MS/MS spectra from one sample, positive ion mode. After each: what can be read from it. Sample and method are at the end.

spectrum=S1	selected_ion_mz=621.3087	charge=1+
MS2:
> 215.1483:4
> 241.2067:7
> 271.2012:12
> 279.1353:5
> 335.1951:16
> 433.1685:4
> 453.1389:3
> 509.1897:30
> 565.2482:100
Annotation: Ion C33H51O7P2+, likely [M+H]+ of C33H50O7P2; structure open. Class: Benzene and substituted derivatives. A better scan would help confirm this. Observed at 12.3 min.
Structure candidates for C33H50O7P2 [M+H]+, most likely first: CC(C)(C)c1ccc(OP2OCC3(CO2)COP(=O)(Oc2ccc(C(C)(C)C)cc2C(C)(C)C)OC3)c(C(C)(C)C)c1, p=0.29 | CC(C)(C)c1ccc(OP2(=O)OCC3(CO2)COP(=O)(c2ccc(C(C)(C)C)cc2C(C)(C)C)OC3)c(C(C)(C)C)c1 (in silico), p=0.03 | other, p=0.68

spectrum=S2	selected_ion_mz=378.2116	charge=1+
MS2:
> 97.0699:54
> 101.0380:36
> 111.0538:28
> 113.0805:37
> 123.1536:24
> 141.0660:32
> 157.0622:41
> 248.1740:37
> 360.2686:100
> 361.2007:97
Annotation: Tentative composition C17H32NO8+. A better scan would help confirm this. Observed at 12.7 min.

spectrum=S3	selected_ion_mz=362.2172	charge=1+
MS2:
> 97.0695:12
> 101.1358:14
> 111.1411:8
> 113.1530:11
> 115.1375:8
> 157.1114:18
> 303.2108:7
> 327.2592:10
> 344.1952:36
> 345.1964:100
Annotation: Composition C17H32NO7+; not identified further. A better scan would help confirm this. Observed at 11.8 min.

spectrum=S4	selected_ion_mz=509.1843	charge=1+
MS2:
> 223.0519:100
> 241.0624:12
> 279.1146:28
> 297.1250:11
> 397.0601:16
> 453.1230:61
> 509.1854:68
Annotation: Likely metal adduct ion. Observed at 12.2 min.

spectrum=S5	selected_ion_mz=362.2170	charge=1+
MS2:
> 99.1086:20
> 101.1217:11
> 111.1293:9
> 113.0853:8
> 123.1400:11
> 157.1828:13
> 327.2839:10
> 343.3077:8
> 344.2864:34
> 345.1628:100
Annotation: Composition C17H32NO7+; not identified further. A better scan would help confirm this. Observed at 12.0 min.

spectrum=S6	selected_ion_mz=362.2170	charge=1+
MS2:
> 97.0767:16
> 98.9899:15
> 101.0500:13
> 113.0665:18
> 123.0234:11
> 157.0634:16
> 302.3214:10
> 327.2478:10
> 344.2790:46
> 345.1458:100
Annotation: Composition C17H32NO7+; not identified further. A better scan would help confirm this. Observed at 12.2 min.

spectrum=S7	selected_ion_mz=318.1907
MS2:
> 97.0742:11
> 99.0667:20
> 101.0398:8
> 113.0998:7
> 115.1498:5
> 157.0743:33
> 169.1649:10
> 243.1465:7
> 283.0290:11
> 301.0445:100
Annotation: Composition C15H28NO6+; not identified further. A better scan would help confirm this. Some main peaks are unassigned, so the spectrum may be mixed. Observed at 12.7 min.

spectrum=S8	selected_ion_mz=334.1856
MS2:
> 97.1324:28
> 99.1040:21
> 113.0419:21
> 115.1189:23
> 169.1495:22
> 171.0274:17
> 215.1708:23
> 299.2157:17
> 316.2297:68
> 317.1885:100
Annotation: Composition C15H28NO7+; not identified further. A better scan would help confirm this. Observed at 12.5 min.

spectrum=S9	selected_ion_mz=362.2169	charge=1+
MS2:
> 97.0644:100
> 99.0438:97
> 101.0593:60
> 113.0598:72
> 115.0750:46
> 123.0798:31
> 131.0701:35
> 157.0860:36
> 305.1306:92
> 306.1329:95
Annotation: Composition C17H32NO7+; not identified further. A better scan would help confirm this. Observed at 12.6 min.

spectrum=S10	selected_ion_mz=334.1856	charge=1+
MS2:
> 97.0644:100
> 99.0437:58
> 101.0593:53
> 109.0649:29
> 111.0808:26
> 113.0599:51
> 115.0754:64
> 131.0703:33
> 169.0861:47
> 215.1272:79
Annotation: Ranked ion formulas (unconfirmed): C15H28NO7+ 0.85. Low-mass fragments fit 169.0861 C9H13O3+, 131.0703 C6H11O3+, 115.0754 C6H11O2+, 113.0599 C6H9O2+, 109.0649 C7H9O+. Observed at 11.7 min.

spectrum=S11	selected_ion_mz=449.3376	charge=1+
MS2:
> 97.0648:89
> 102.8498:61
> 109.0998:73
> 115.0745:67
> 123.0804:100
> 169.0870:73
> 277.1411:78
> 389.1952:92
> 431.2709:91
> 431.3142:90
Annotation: Tentative composition C26H45N2O4+. A better scan would help confirm this. Observed at 11.7 min.

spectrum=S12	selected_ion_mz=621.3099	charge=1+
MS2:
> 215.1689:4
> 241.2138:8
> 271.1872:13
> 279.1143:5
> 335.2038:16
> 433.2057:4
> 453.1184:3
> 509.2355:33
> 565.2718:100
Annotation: Composition C33H51O7P2+; not identified further. A better scan would help confirm this. Some main peaks are unassigned, so the spectrum may be mixed. Observed at 12.6 min.

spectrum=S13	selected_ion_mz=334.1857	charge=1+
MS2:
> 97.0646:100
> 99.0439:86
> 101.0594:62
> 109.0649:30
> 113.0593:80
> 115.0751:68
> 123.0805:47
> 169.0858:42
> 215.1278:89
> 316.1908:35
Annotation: Ranked ion formulas (unconfirmed): C15H28NO7+ 0.52. Low-mass fragments fit 123.0805 C8H11O+, 115.0751 C6H11O2+, 101.0594 C5H9O2+, 99.0439 C5H7O2+, 97.0646 C6H9O+. Observed at 11.9 min.

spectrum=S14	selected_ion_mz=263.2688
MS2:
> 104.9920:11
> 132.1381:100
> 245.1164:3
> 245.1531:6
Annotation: Tentative composition C14H35N2O2+. Observed at 12.7 min.

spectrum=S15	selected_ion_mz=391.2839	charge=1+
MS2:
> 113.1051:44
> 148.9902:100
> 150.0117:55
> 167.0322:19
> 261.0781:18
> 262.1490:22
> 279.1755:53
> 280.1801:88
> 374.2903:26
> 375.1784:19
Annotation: Tentative composition C24H39O4+. A better scan would help confirm this. Some main peaks are unassigned, so the spectrum may be mixed. Observed at 11.6 min.

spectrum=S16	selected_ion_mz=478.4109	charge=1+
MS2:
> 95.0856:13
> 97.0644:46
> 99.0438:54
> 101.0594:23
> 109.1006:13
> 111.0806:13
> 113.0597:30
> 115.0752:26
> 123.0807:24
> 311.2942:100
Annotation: Ranked ion formulas (unconfirmed): C26H56NO6+ 0.11. Low-mass fragments fit 123.0807 C8H11O+, 115.0752 C6H11O2+, 113.0597 C6H9O2+, 101.0594 C5H9O2+, 99.0438 C5H7O2+. Observed at 12.0 min.

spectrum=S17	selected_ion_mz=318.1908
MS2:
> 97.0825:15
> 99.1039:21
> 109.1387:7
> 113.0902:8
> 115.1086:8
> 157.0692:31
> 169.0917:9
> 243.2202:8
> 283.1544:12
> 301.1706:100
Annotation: Composition C15H28NO6+; not identified further. A better scan would help confirm this. Some main peaks are unassigned, so the spectrum may be mixed. Observed at 11.6 min.

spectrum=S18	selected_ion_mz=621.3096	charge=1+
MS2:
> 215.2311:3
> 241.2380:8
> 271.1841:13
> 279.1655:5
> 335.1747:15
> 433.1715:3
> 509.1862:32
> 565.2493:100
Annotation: Ion C33H51O7P2+, likely [M+H]+ of C33H50O7P2; structure open. Class: Benzene and substituted derivatives. A better scan would help confirm this. Observed at 12.4 min.
Structure candidates for C33H50O7P2 [M+H]+, most likely first: CC(C)(C)c1ccc(OP2OCC3(CO2)COP(=O)(Oc2ccc(C(C)(C)C)cc2C(C)(C)C)OC3)c(C(C)(C)C)c1, p=0.29 | CC(C)(C)c1ccc(OP2(=O)OCC3(CO2)COP(=O)(c2ccc(C(C)(C)C)cc2C(C)(C)C)OC3)c(C(C)(C)C)c1 (in silico), p=0.03 | other, p=0.68

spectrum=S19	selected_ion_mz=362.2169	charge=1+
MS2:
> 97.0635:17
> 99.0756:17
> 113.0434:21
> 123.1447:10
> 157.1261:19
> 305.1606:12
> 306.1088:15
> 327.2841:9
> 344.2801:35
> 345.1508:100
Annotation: Composition C17H32NO7+; not identified further. A better scan would help confirm this. Observed at 12.6 min.

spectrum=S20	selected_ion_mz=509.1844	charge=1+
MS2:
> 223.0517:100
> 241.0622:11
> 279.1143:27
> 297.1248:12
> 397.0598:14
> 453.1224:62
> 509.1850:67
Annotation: Likely metal adduct ion. Observed at 12.4 min.

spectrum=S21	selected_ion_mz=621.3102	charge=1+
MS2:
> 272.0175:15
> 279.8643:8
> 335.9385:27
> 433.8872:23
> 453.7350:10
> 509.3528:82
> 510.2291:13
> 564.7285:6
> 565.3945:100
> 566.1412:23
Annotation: Composition C33H51O7P2+; not identified further. A better scan would help confirm this. Some main peaks are unassigned, so the spectrum may be mixed. Observed at 12.2 min.

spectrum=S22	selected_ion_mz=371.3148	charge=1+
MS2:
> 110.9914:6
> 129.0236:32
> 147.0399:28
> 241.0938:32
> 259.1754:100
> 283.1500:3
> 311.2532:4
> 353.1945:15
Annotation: Composition C22H43O4+; not identified further. A better scan would help confirm this. Some main peaks are unassigned, so the spectrum may be mixed. Observed at 12.1 min.

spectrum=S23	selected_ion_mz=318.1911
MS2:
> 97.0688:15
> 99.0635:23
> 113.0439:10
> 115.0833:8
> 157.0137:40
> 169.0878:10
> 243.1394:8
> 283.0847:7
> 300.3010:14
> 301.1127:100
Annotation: Composition C15H28NO6+; not identified further. A better scan would help confirm this. Some main peaks are unassigned, so the spectrum may be mixed. Observed at 11.8 min.

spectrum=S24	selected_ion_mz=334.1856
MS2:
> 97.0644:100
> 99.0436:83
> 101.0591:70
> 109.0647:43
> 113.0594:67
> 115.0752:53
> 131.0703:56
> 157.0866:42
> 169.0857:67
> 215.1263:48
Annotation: Ranked ion formulas (unconfirmed): C15H28NO7+ 0.50. Low-mass fragments fit 131.0703 C6H11O3+, 115.0752 C6H11O2+, 113.0594 C6H9O2+, 109.0647 C7H9O+. Observed at 12.5 min.

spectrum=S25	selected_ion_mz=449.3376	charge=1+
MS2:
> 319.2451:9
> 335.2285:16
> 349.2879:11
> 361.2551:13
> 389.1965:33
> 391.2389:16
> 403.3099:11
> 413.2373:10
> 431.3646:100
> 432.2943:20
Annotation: Tentative composition C26H45N2O4+. A better scan would help confirm this. Observed at 11.7 min.

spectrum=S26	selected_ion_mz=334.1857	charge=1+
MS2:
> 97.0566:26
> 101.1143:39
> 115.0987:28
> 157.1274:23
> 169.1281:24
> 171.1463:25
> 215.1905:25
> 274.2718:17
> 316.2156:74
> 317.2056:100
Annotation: Unknown. Observed at 11.9 min.

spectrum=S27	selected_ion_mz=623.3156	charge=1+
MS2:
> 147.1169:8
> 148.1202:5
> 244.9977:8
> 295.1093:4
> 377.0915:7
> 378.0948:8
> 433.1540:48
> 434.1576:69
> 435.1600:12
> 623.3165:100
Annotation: Tentative composition C33H51O7P2+. The selected precursor is its M+2 isotope peak. Observed at 12.2 min.

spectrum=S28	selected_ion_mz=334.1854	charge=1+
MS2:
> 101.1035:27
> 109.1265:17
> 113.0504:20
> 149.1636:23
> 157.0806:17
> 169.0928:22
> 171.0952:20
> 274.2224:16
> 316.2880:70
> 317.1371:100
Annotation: Composition C15H28NO7+; not identified further. A better scan would help confirm this. Some main peaks are unassigned, so the spectrum may be mixed. Observed at 12.6 min.

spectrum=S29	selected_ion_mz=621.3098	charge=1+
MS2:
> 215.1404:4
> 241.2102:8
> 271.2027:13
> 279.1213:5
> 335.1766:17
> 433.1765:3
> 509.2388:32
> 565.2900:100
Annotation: Composition C33H51O7P2+; not identified further. A better scan would help confirm this. Some main peaks are unassigned, so the spectrum may be mixed. Observed at 12.8 min.

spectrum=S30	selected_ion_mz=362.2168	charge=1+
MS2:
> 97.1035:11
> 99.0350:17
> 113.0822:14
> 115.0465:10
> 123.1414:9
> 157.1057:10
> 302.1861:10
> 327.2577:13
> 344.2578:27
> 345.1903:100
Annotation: Composition C17H32NO7+; not identified further. A better scan would help confirm this. Observed at 12.5 min.

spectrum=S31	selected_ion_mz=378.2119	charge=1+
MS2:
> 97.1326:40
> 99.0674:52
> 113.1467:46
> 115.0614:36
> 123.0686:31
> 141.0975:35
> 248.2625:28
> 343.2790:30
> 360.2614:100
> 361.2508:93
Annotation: Tentative composition C17H32NO8+. A better scan would help confirm this. Observed at 12.4 min.

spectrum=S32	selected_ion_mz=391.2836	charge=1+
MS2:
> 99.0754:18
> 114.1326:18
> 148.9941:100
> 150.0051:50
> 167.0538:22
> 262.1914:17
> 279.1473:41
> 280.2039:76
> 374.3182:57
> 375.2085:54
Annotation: Tentative composition C24H39O4+. Some main peaks are unassigned, so the spectrum may be mixed. Observed at 12.7 min.

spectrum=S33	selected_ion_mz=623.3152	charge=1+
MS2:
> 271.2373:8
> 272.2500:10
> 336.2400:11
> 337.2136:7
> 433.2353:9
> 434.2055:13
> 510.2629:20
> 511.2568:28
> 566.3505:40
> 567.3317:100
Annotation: Tentative composition C33H51O7P2+. The selected precursor is its M+2 isotope peak. Observed at 12.4 min.

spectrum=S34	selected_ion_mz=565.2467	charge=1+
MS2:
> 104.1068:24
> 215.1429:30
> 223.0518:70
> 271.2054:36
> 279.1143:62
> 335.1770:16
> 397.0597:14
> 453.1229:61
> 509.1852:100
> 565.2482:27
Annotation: Fragment formulas: 509.1852 C25H35O7P2+, 223.0518 C11H12O3P+. Tentative composition C29H43O7P2+. Observed at 12.4 min.

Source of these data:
Mass spectrometer: LTQ Velos ETD
Run type: pooled QC
Method: LC-MS/MS lipidomics positive mode
Title: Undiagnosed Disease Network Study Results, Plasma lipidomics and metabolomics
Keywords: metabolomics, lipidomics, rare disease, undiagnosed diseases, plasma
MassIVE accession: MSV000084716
